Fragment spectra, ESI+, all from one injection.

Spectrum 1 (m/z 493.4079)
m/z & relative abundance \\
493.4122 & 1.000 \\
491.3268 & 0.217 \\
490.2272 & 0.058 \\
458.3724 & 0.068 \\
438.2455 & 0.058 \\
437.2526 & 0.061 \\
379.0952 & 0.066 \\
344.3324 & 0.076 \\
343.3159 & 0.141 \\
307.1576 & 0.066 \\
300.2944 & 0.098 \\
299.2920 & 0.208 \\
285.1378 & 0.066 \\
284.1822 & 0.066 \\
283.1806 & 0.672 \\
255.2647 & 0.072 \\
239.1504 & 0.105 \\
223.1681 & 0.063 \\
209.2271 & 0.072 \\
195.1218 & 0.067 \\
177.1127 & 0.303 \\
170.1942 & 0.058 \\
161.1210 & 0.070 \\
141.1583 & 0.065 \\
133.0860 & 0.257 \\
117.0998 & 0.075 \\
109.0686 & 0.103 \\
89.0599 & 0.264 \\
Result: Best ion formula, uncertain: C27H57O7+. Observed at 7.7 min.

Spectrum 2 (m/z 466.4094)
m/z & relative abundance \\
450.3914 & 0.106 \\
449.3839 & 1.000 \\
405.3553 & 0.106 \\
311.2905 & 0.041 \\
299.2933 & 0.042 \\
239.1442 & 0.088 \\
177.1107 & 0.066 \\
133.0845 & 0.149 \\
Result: [M+NH4]+ of C25H52O6; a weak lead is CCCCCCCCCCCCCCCOCCOCCOCCOCCOCCO or something close to it. Class: Organooxygen compounds. Observed at 7.7 min.
Ranked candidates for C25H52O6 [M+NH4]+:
CCCCCCCCCCCCCCCOCCOCCOCCOCCOCCO: 0.55
not listed: 0.45

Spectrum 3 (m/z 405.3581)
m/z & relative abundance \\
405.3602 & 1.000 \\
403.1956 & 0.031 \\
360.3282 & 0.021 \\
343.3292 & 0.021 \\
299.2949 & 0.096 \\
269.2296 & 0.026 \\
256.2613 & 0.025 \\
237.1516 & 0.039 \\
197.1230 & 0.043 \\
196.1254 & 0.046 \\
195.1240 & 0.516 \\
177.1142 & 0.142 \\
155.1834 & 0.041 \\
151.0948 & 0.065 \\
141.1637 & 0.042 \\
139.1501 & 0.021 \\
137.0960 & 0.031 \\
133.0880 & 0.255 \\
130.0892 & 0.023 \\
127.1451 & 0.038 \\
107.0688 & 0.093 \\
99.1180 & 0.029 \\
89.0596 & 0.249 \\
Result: C23H49O5+; most likely C23H48O5 as [M+H]+. No structure assigned. This scan alone may not settle the call. Observed at 7.7 min.
Ranked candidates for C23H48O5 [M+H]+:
2-[2-[2-(2-pentadecoxyethoxy)ethoxy]ethoxy]ethanol, CCCCCCCCCCCCCCCOCCOCCOCCOCCO: 0.30
1-[2-[2-[2-(2-heptoxyethoxy)ethoxy]ethoxy]ethoxy]octane, CCCCCCCCOCCOCCOCCOCCOCCCCCCC: 0.04
1-[2-[2-[2-(2-pentoxyethoxy)ethoxy]ethoxy]ethoxy]decane, CCCCCCCCCCOCCOCCOCCOCCOCCCCC: 0.03
2-[2-[2-(4-tridecoxybutoxy)ethoxy]ethoxy]ethanol, CCCCCCCCCCCCCOCCCCOCCOCCOCCO: 0.03
2-[2-[2-(2-pentadecan-8-yloxyethoxy)ethoxy]ethoxy]ethanol, CCCCCCCC(CCCCCCC)OCCOCCOCCOCCO: 0.03
not listed: 0.57

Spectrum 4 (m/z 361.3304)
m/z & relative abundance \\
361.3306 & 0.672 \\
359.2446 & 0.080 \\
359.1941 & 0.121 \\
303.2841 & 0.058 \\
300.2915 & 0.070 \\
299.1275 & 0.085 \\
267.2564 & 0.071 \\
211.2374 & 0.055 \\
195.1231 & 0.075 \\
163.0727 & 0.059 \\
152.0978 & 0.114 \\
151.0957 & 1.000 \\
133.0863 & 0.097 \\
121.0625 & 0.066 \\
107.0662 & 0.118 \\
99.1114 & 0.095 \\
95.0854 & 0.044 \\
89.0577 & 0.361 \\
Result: [M+H]+ of C21H44O4; a weak lead is 2-[2-(2-pentadecoxyethoxy)ethoxy]ethanol, CCCCCCCCCCCCCCCOCCOCCOCCO or something close to it. This scan alone may not settle the call. Observed at 7.8 min.
Ranked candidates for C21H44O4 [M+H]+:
2-[2-(2-pentadecoxyethoxy)ethoxy]ethanol, CCCCCCCCCCCCCCCOCCOCCOCCO: 0.62
1-[2-[2-(2-pentoxyethoxy)ethoxy]ethoxy]decane, CCCCCCCCCCOCCOCCOCCOCCCCC: 0.03
not listed: 0.35

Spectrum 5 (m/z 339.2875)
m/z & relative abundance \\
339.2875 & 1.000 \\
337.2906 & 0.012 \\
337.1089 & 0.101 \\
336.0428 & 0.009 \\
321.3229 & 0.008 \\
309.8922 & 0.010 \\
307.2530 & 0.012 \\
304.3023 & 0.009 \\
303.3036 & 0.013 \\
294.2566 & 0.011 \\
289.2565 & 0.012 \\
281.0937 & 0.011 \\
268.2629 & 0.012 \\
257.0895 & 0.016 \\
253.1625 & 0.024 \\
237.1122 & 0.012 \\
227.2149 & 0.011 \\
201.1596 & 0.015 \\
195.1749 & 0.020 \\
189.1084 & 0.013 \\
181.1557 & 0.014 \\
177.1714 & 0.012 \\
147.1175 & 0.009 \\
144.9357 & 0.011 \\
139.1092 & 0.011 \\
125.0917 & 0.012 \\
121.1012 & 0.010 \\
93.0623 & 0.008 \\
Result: Best ion formula, uncertain: C21H39O3+. This scan alone may not settle the call. Observed at 7.8 min.

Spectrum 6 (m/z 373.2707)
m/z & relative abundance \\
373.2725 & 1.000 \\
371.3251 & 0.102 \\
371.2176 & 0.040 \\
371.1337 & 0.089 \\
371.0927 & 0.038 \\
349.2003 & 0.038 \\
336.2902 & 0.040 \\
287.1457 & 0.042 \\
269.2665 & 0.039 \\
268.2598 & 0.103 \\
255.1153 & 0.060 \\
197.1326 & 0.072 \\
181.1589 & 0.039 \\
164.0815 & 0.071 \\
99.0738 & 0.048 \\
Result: The ion is C22H38NaO3+. This ion alone may not settle the call. Observed at 7.8 min.

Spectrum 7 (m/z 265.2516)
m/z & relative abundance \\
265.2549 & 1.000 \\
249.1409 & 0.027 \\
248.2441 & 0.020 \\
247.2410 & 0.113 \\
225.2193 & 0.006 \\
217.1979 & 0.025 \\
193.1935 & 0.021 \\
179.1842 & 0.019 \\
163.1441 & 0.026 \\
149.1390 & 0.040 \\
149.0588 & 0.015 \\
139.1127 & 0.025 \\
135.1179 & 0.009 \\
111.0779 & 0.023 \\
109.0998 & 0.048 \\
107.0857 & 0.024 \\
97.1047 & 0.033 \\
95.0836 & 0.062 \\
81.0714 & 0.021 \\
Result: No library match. Formula: undetermined. Precursor loses H2O to 247.2410. Small ions: 139.1127 C9H15O+, 135.1179 C10H15+, 107.0857 C8H11+. Observed at 7.8 min.

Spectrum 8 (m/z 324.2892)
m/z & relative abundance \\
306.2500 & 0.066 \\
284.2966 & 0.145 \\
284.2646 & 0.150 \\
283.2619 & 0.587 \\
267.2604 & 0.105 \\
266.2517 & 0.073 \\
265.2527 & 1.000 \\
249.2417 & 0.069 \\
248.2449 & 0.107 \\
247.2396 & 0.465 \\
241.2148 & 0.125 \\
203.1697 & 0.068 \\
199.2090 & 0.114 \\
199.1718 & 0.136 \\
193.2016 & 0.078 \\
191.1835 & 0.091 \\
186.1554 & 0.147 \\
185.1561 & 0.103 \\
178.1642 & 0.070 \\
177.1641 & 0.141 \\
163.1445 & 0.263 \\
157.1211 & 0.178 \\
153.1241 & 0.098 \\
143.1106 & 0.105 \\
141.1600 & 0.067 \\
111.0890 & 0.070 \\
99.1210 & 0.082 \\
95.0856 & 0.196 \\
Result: Best ion formula, uncertain: C20H38NO2+. Observed at 7.8 min.

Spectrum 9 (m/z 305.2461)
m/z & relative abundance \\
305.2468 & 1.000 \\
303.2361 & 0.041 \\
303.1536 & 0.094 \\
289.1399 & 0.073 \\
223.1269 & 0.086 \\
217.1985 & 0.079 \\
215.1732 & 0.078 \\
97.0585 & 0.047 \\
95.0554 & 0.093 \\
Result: Best ion formula, uncertain: C20H33O2+. This scan alone may not settle the call. Observed at 7.8 min.

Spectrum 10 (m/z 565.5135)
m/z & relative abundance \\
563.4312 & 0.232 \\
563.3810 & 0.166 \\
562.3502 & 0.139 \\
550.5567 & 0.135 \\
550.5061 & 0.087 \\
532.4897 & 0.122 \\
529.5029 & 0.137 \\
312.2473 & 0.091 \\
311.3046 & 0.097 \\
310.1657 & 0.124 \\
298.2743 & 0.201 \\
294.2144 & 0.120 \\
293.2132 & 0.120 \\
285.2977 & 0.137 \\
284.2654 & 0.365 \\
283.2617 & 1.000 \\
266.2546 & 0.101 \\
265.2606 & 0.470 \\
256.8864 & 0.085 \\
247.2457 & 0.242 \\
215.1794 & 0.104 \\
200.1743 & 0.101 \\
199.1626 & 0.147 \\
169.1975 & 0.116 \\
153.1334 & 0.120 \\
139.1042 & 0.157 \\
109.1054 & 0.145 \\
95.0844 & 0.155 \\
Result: The ion is C36H69O4+. This scan alone may not settle the call. Some main peaks are unassigned, so the spectrum may be mixed. Observed at 7.8 min.

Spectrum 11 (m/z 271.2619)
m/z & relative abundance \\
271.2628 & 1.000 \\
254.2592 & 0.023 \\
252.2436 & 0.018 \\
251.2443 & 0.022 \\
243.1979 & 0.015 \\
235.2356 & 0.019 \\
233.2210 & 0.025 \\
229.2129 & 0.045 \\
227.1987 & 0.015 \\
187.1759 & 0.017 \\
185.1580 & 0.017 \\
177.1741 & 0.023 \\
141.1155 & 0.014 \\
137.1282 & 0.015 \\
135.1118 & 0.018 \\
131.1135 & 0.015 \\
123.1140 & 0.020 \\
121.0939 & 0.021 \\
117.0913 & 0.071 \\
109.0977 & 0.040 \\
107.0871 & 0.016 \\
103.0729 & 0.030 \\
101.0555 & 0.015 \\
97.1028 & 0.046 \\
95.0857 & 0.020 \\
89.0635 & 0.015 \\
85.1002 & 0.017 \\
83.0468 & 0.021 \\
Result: The ion is C17H35O2+. Observed at 7.8 min.

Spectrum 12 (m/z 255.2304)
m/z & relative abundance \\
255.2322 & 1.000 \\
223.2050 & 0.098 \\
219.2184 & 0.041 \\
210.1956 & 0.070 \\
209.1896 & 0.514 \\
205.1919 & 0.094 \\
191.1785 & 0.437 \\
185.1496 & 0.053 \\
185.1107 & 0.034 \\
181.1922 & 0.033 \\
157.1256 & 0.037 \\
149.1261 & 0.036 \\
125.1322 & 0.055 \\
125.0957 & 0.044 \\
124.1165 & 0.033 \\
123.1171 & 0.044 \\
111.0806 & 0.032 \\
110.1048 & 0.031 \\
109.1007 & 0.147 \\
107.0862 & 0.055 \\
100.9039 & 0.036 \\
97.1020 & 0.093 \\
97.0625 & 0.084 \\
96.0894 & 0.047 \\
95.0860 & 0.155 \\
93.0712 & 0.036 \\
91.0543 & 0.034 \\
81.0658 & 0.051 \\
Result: A weak lead: FA 14:1 ethyl ester, C16H30O2, [M+H]+. Observed at 7.8 min.

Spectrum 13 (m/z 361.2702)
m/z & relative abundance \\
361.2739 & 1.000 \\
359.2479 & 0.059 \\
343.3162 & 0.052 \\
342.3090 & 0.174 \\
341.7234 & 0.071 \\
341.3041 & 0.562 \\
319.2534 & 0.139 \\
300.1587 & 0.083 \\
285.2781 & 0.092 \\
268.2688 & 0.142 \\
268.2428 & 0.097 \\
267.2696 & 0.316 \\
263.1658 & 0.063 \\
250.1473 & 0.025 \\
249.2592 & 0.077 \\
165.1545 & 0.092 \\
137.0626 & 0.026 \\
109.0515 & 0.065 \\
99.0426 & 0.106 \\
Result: Best ion formula, uncertain: C21H38NaO3+. This ion alone may not settle the call. Observed at 7.9 min.

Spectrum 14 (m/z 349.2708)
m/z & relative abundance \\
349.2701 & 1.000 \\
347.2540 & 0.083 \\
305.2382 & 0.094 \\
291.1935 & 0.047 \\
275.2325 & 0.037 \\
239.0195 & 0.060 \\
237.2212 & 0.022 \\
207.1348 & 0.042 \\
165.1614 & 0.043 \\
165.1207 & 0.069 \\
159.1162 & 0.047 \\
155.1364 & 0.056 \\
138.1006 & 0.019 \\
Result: Best ion formula, uncertain: C22H37O3+. This scan alone may not settle the call. Observed at 7.9 min.

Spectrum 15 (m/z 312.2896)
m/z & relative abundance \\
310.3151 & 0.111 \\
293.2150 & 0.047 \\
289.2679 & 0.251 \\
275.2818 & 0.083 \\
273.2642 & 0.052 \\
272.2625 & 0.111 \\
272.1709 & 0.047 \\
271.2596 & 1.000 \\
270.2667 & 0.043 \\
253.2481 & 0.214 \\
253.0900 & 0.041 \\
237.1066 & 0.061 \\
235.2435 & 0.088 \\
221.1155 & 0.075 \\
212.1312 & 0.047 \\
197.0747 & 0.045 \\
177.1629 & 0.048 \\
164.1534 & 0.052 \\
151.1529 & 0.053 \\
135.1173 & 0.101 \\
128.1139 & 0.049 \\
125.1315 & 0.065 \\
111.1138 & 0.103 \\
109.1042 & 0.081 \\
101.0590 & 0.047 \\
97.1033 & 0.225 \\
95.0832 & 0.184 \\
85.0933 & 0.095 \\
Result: The ion is C19H38NO2+. This scan alone may not settle the call. Some main peaks are unassigned, so the spectrum may be mixed. Observed at 7.9 min.

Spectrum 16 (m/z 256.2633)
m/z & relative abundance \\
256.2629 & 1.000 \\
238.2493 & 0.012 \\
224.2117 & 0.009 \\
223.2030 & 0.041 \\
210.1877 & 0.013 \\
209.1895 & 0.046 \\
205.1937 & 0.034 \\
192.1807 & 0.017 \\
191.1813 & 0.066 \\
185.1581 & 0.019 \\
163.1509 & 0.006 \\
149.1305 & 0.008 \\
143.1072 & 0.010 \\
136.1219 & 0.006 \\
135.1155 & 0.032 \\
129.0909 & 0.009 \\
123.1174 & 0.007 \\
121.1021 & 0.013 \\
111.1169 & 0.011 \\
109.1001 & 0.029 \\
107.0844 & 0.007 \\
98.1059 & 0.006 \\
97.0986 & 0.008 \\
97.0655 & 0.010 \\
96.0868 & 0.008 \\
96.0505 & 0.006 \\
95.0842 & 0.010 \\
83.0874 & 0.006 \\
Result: Best ion formula, uncertain: C16H34NO+. This scan alone may not settle the call. Observed at 7.9 min.

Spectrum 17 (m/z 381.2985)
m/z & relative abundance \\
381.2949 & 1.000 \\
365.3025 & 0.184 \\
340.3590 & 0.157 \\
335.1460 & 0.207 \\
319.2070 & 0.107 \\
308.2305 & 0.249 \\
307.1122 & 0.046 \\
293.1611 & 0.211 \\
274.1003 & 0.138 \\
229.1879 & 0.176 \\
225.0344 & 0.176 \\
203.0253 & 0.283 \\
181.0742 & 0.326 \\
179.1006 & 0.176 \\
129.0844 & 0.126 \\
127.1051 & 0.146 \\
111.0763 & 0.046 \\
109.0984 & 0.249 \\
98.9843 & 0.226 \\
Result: The ion is C21H42NaO4+. This ion alone may not settle the call. Observed at 7.9 min.

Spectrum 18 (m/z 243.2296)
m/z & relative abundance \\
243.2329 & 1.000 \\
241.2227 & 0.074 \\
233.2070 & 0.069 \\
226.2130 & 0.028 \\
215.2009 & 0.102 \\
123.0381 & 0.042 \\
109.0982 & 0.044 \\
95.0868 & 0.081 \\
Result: Best ion formula, uncertain: C15H31O2+. This scan alone may not settle the call. Observed at 7.9 min.

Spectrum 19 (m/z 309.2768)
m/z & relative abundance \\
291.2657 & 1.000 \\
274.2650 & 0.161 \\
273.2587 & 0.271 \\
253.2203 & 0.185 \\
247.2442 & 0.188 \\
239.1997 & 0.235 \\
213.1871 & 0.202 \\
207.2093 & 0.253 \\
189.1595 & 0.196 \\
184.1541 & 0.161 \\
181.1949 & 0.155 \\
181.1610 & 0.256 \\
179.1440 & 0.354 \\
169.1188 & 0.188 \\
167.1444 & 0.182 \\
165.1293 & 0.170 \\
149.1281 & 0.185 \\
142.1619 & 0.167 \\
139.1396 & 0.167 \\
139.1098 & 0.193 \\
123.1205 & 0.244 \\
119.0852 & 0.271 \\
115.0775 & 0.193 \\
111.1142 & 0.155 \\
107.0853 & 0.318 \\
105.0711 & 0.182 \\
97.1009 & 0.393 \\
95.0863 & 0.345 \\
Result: A weak lead: FA 20:2, C20H36O2, [M+H]+. Observed at 8.0 min.

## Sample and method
Species: Homo sapiens
MS platform: maXis
Preparation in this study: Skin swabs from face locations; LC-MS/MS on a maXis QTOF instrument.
This injection: time: day 14, 24 hours after use; material: facial skin swab; treatment: Colgate facial cleanser
Data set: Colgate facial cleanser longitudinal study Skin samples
